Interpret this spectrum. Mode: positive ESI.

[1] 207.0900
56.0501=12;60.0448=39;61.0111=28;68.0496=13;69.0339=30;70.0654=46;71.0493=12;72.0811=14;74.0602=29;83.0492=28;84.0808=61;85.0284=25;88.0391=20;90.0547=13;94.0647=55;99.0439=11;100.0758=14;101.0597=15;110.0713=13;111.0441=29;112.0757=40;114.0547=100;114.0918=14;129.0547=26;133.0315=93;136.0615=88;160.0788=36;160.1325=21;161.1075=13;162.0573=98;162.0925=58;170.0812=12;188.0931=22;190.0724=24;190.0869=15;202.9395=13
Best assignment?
Small ions: 114.0918 C6H12NO+, 114.0547 C5H8NO2+, 112.0757 C6H10NO+, 101.0597 C5H9O2+, 100.0758 C5H10NO+, 99.0439 C5H7O2+, 90.0547 C3H8NO2+, 88.0391 C3H6NO2+, 85.0284 C4H5O2+, 84.0808 C5H10N+, 83.0492 C5H7O+, 74.0602 C3H8NO+, 72.0811 C4H10N+, 71.0493 C4H7O+, 70.0654 C4H8N+, 69.0339 C4H5O+, 68.0496 C4H6N+, 60.0448 C2H6NO+, 56.0501 C3H6N+. Retention time: 0.4 min.

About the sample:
Species: Mus musculus
Acquired on: Q Exactive
Sleep: sleep deprivation
Extract: methanol-water (1:1)
Treatment: BBS (control)
Method: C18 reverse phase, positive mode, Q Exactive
Strain: C57BL/6N
Latitude and longitude as deposited: 42.06 N, 87.67 W
Time: post stress
Material: stool
Title: ONR Primary - Stool
